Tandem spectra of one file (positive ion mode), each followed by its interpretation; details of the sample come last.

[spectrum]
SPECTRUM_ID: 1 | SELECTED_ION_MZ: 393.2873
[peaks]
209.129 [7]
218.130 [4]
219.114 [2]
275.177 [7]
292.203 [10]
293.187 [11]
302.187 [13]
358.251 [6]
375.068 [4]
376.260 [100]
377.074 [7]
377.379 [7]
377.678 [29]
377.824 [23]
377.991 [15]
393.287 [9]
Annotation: [M+NH4]+ of C21H33N3O3; best candidate, uncertain: CC(C)(C)C(=O)Nc1cc(NC(=O)C(C)(C)C)cc(NC(=O)C(C)(C)C)c1. RT 32 s.
Annotated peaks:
209.129 C11H17N2O2+
275.177 C16H23N2O2+
292.203 C16H26N3O2+
293.187 C16H25N2O3+
302.187 C19H26O3+•
358.251 C21H32N3O2+
376.260 C21H34N3O3+
393.287 precursor
Structure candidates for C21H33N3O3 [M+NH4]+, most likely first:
CC(C)(C)C(=O)Nc1cc(NC(=O)C(C)(C)C)cc(NC(=O)C(C)(C)C)c1: 0.65
something else: 0.35

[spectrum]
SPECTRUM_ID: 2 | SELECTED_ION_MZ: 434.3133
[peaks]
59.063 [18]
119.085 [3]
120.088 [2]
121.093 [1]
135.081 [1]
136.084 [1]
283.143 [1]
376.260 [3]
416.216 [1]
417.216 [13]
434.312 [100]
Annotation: Tentative composition C23H40N5O3+. Another ion of the same compound would help confirm this. RT 35 s.

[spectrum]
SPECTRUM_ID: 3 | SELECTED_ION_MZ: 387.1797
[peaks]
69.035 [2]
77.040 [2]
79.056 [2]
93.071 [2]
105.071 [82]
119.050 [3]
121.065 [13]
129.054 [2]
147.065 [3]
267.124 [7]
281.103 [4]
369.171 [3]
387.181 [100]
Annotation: C22H27O6+; most likely C22H26O6 as [M+H]+. No structure assigned. RT 37 s.
Annotated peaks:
105.071 C8H9+
121.065 C8H9O+
281.103 C14H17O6+
387.181 precursor
Structure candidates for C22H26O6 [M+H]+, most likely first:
Cc1ccc(C2OC3COC(c4ccc(C)cc4)OC3C(C(O)CO)O2)cc1: 0.51
Cc1ccc(C2OCC(C3OC(c4ccc(C)cc4)OC3C(O)CO)O2)cc1: 0.05
Cc1ccc(C2OCC(C(O)C(O)C3COC(c4ccc(C)cc4)O3)O2)cc1: 0.04
something else: 0.40

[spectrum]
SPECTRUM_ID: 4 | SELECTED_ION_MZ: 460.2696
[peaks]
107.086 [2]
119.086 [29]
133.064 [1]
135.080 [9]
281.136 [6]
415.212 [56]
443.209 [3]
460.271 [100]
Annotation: Tentative composition C26H38NO6+. RT 42 s.
Annotated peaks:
119.086 C9H11+
135.080 C9H11O+
415.212 C24H31O6+
460.271 precursor

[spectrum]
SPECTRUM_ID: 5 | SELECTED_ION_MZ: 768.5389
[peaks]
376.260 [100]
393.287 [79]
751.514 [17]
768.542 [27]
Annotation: [2M+NH4]+ of C21H33N3O3; best candidate, uncertain: CC(C)(C)C(=O)Nc1cc(NC(=O)C(C)(C)C)cc(NC(=O)C(C)(C)C)c1. Likely class: Benzene and substituted derivatives. Another ion of the same compound would help confirm this. RT 43 s.
Annotated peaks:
376.260 C21H34N3O3+
393.287 C21H37N4O3+
751.514 C42H67N6O6+
768.542 precursor

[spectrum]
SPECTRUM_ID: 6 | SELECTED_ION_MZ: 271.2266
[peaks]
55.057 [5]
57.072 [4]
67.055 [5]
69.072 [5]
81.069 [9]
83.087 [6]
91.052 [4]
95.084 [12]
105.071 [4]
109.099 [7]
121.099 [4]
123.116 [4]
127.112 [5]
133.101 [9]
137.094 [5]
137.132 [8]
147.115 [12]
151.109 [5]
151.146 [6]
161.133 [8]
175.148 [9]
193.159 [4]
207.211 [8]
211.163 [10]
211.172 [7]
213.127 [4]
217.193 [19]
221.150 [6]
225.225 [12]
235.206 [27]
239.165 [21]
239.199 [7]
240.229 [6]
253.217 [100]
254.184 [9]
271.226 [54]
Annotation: Composition C16H31O3+; not identified further. A better scan would help confirm this. RT 44 s.
Annotated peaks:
81.069 C6H9+
127.112 C8H15O+
133.101 C10H13+
137.132 C10H17+
175.148 C13H19+
193.159 C13H21O+
207.211 C15H27+
235.206 C16H27O+
253.217 C16H29O2+
271.226 precursor

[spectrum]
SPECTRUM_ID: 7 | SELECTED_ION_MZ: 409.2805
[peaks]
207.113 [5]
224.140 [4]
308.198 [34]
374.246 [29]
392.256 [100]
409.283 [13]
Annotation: Tentative composition C21H37N4O4+. RT 50 s.
Annotated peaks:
207.113 C11H15N2O2+
374.246 C21H32N3O3+
392.256 C21H34N3O4+
409.283 precursor
Structure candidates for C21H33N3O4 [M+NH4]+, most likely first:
CC(C)(C)C(=O)Nc1cc(NC(=O)C(C)(C)C)c(O)c(NC(=O)C(C)(C)C)c1 (in silico): 0.17
something else: 0.83

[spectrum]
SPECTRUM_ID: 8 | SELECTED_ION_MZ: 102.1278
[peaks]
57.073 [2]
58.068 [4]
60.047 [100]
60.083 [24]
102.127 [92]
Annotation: Tentative composition C6H16N+. RT 54 s.

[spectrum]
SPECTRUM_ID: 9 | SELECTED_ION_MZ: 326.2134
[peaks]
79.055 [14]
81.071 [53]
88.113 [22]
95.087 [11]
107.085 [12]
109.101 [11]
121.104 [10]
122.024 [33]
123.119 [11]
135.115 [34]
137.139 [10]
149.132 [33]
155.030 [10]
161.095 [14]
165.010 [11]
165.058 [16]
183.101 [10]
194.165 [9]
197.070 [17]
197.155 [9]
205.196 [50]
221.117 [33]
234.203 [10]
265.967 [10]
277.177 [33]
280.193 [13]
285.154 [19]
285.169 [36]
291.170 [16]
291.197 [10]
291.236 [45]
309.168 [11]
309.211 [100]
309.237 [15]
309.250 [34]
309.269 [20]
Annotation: Small ions: 149.132 C11H17+, 109.101 C8H13+, 107.085 C8H11+, 88.113 C5H14N+, 79.055 C6H7+. Formula: undetermined. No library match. RT 55 s.

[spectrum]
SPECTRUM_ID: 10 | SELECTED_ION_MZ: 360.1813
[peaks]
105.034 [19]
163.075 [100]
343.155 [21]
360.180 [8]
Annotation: Tentatively Di(propylene glycol) dibenzoate, CC(COCC(C)OC(=O)c1ccccc1)OC(=O)c1ccccc1 or a related isomer (C20H22O5, [M+NH4]+). RT 55 s.
Annotated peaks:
105.034 C7H5O+
163.075 C10H11O2+
343.155 C20H23O5+
360.180 precursor
Structure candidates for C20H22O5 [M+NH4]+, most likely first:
Di(propylene glycol) dibenzoate, CC(COCC(C)OC(=O)c1ccccc1)OC(=O)c1ccccc1: 0.40
3-(3-benzoyloxypropoxy)propyl benzoate, O=C(OCCCOCCCOC(=O)c1ccccc1)c1ccccc1: 0.08
2-(2-benzoyloxypropoxy)propyl benzoate, CC(COC(=O)c1ccccc1)OCC(C)OC(=O)c1ccccc1: 0.04
2-(1-benzoyloxypropan-2-yloxy)propyl benzoate, CC(COC(=O)c1ccccc1)OC(C)COC(=O)c1ccccc1: 0.03
something else: 0.45

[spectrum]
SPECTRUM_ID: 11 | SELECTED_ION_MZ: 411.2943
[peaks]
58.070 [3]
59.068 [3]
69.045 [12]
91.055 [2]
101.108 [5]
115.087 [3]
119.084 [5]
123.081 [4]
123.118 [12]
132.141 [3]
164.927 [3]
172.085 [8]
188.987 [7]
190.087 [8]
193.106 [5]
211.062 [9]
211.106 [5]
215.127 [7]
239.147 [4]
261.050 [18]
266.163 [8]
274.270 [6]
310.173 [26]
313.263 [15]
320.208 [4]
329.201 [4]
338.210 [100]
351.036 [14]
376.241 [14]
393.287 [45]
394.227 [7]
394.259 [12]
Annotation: Small ions: 123.118 C9H15+, 69.045 C3H5N2+. Formula: undetermined. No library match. RT 56 s.

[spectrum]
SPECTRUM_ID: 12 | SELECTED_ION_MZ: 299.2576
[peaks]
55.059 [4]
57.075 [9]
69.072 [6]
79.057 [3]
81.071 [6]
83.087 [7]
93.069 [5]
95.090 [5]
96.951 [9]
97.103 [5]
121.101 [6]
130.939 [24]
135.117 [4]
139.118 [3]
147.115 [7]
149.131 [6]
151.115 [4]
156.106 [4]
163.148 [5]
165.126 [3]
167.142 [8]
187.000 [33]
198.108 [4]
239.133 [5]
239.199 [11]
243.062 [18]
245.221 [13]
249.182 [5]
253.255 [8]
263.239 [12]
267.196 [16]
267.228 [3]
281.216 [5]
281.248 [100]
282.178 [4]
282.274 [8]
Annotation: Composition C18H35O3+; not identified further. A better scan would help confirm this. RT 57 s.

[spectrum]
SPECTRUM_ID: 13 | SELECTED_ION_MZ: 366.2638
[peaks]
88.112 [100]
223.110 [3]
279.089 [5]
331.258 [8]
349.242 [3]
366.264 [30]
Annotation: Small ions: 88.112 C5H14N+. Ranked ion formulas (unconfirmed): C21H36NO4+ (score 0.21, explains 37%). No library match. RT 58 s.

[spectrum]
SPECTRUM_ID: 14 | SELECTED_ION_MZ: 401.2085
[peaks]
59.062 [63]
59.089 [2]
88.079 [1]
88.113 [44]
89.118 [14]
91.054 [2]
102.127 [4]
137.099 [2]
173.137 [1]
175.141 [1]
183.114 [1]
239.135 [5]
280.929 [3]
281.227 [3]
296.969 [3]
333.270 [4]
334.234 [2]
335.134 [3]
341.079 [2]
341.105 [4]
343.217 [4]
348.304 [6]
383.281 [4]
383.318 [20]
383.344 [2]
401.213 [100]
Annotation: Small ions: 102.127 C6H16N+, 88.113 C5H14N+. Formula: undetermined. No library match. RT 58 s.

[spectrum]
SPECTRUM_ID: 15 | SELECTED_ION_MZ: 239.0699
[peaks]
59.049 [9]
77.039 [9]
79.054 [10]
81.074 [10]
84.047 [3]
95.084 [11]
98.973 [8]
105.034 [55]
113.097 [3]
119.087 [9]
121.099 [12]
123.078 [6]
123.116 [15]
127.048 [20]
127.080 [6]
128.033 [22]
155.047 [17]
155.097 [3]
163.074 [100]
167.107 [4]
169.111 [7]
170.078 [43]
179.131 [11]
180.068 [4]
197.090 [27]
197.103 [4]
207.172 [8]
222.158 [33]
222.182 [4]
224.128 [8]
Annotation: Tentative composition C15H11O3+. This spectrum alone may not be enough to confirm it. RT 59 s.

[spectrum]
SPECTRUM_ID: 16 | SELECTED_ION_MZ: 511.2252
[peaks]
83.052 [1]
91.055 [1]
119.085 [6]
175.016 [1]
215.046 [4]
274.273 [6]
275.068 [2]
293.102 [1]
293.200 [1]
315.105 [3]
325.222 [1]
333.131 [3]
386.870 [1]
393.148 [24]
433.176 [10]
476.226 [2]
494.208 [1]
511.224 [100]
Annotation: Losses from the precursor: C6H6 to 433.176. Small ions: 119.085 C9H11+. Formula: undetermined. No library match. RT 61 s.

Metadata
Organism: Mus musculus
Study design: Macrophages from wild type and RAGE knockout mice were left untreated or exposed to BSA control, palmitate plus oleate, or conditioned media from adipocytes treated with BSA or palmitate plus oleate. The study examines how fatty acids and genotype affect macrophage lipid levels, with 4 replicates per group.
Sample: treatment: adipocyte conditioned medium, palmitate + oleate; method: QTOF positive mode; material: macrophages; genotype: wild type
Data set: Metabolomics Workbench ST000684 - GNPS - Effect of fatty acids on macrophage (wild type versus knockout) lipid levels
